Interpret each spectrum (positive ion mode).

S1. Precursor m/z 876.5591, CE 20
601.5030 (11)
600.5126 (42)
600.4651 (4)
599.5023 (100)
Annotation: Tentative composition C45H83NO13P+. Class: Glycerophospholipids. (p = 0.83). RT 3.7 min.
Peak assignments: m/z 599.5023 C39H67O4+; m/z 600.4651 C37H62NO5+; m/z 601.5030 C35H69O7+

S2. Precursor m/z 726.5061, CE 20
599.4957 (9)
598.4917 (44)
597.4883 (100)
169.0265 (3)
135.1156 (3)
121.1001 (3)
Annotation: Tentatively CCC=CCC=CCC=CCCCCCCCC(=O)OC(COC(=O)CCCCCCCC=CCC=CCCCCC)COP(=O)(O)OC or a related isomer (C40H69O8P, [M+NH4]+). Class: Glycerophospholipids. (p = 0.66). RT 3.8 min.
Possible structures for C40H69O8P [M+NH4]+ (probability): CCC=CCC=CCC=CCCCCCCCC(=O)OC(COC(=O)CCCCCCCC=CCC=CCCCCC)COP(=O)(O)OC, p=0.66; CCC=CCC=CCC=CCCCCCCCCCC(=O)OC(COC(=O)CCCCCCCC=CCC=CCCC)COP(=O)(O)OC, p=0.03; none of these, p=0.31

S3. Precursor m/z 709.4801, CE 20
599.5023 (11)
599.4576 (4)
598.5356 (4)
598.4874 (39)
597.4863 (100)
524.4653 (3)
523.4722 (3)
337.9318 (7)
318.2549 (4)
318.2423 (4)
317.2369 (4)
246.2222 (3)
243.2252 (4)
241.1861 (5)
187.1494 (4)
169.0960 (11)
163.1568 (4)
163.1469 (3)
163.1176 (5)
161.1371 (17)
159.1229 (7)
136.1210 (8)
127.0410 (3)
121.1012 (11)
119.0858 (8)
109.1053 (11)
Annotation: Tentative composition C40H70O8P+. Class: Glycerophospholipids. (p = 0.80). RT 3.8 min.
Possible structures for C40H69O8P [M+H]+ (probability): CCC=CCC=CCC=CCC=CCCCCCCCCC(=O)OC(COC(=O)CCCCCCCC=CCCCC)COP(=O)(O)OC, p=0.10; CCC=CCC=CCC=CCCCCCCCCCC(=O)OC(COC(=O)CCCCCCCC=CCC=CCCC)COP(=O)(O)OC, p=0.10; CCC=CCC=CCC=CCC=CCCCCCCC(=O)OC(COC(=O)CCCCCCCC=CCCCCCC)COP(=O)(O)OC, p=0.09; CCC=CCC=CCC=CCCCCCCCC(=O)OC(COC(=O)CCCCCCCC=CCC=CCCCCC)COP(=O)(O)OC, p=0.08; CCC=CCC=CCC=CCCCCCC(=O)OC(COC(=O)CCCCCCCCCC=CCC=CCCCCC)COP(=O)(O)OC, p=0.08; none of these, p=0.55
Peak assignments: m/z 119.0858 C9H11+; m/z 121.1012 C9H13+; m/z 597.4863 C39H65O4+; m/z 599.5023 C39H67O4+

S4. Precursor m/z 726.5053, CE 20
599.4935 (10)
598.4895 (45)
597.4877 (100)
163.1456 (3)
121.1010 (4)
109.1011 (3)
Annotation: Tentatively CCC=CCC=CCC=CCCCCCCCC(=O)OC(COC(=O)CCCCCCCC=CCC=CCCCCC)COP(=O)(O)OC or a related isomer (C40H69O8P, [M+NH4]+). Class: Glycerophospholipids. (p = 0.65). RT 3.8 min.
Possible structures for C40H69O8P [M+NH4]+ (probability): CCC=CCC=CCC=CCCCCCCCC(=O)OC(COC(=O)CCCCCCCC=CCC=CCCCCC)COP(=O)(O)OC, p=0.65; CCC=CCC=CCC=CCCCCCCCCCC(=O)OC(COC(=O)CCCCCCCC=CCC=CCCC)COP(=O)(O)OC, p=0.03; none of these, p=0.32

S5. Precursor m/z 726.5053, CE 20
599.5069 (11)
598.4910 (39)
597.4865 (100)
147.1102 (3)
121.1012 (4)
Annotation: Ion formula C40H73NO8P+; adduct and structure open. RT 3.8 min.

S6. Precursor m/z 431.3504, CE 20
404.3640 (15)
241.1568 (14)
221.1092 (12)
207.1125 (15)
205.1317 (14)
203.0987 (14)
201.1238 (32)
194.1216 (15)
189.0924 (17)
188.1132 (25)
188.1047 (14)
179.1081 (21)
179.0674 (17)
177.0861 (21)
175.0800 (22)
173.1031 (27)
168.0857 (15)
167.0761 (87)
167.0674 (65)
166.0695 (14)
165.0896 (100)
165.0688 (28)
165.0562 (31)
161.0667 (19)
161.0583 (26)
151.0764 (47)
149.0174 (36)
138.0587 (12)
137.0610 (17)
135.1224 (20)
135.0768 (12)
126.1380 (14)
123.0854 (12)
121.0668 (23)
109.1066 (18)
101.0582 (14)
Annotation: Tentative composition C28H47O3+. This scan alone may not settle the call. Some main peaks are unassigned, so the spectrum may be mixed. RT 3.8 min.

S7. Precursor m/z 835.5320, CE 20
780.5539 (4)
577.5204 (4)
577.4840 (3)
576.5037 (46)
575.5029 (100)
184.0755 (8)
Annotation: Tentatively the lipid PI 34:2 (C43H79O13P, [M+H]+). (p = 0.63). RT 3.8 min.
Peak assignments: m/z 575.5029 C37H67O4+; m/z 577.5204 C37H69O4+

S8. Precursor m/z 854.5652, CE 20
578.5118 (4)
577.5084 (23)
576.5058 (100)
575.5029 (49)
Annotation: Probably PI 34:2, C43H79O13P, as [M+NH4]+. What was isolated is the M+2 isotope of that ion. (p = 0.72). RT 3.8 min.

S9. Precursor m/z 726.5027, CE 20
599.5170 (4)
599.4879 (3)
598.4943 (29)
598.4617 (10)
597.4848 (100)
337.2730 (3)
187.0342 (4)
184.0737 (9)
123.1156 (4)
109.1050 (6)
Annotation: Ion formula C40H73NO8P+; adduct and structure open. RT 3.9 min.

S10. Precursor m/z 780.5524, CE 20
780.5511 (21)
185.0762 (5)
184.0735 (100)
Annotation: Likely formula C44H78NO8P ([M+H]+, ion C44H79NO8P+). Class: Glycerophospholipids. (p = 0.85). RT 3.9 min.
Peak assignments: m/z 184.0735 C5H15NO4P+; m/z 780.5511 C44H79NO8P+ (precursor)

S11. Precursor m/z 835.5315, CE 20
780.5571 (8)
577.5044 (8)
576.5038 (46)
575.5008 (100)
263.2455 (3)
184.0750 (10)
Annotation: Tentatively the lipid PI 34:2 (C43H79O13P, [M+H]+). (p = 0.62). RT 3.9 min.
Peak assignments: m/z 575.5008 C37H67O4+

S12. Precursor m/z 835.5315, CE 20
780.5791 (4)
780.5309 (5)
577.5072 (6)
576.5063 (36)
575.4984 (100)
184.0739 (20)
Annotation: Tentatively the lipid PI 34:2 (C43H79O13P, [M+H]+). (p = 0.63). RT 3.9 min.
Peak assignments: m/z 184.0739 C9H12O4+•

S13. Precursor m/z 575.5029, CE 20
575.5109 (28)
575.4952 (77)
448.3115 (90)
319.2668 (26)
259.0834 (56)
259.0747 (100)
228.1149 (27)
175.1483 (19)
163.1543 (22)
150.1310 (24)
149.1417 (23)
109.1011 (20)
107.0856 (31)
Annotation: By mass alone: 109.1011 C8H13+, 107.0856 C8H11+. RT 3.9 min.

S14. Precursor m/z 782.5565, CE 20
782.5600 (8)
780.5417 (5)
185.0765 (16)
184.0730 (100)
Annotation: Probably PC 36:5, C44H78NO8P, as [M+H]+. What was isolated is the M+2 isotope of that ion. (p = 0.88). RT 3.9 min.

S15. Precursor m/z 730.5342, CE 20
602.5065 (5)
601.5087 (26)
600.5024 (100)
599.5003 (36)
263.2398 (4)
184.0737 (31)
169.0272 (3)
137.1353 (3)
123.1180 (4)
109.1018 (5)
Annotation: Tentatively the lipid PC 32:2 (C40H76NO8P, [M+H]+). (p = 0.64). RT 3.9 min.
Peak assignments: m/z 109.1018 C8H13+; m/z 184.0737 C5H15NO4P+; m/z 599.5003 C39H67O4+

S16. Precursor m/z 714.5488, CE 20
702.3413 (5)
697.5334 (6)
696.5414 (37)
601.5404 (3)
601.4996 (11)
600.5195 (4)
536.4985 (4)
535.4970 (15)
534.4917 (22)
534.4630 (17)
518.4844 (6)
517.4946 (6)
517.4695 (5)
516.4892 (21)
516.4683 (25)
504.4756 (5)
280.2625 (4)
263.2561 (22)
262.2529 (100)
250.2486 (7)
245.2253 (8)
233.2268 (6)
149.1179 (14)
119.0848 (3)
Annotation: Tentatively the lipid HexCer 34:2;O3 (C40H75NO9, [M+H]+). (p = 0.59). RT 3.9 min.
Peak assignments: m/z 149.1179 C7H17O3+; m/z 233.2268 C17H29+; m/z 245.2253 C18H29+; m/z 262.2529 C18H32N+; m/z 280.2625 C18H34NO+; m/z 504.4756 C33H62NO2+; m/z 516.4683 C38H60+•; m/z 516.4892 C35H64O2+•; m/z 534.4630 C34H62O4+•; m/z 696.5414 C40H74NO8+ (H2O lost)

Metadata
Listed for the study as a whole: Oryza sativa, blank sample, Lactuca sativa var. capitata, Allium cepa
Instrument: Waters Xevo G2 Q-Tof
This injection: organism: Glycine max; tissue: seed; cultivar: Kurofune edamame
Dataset: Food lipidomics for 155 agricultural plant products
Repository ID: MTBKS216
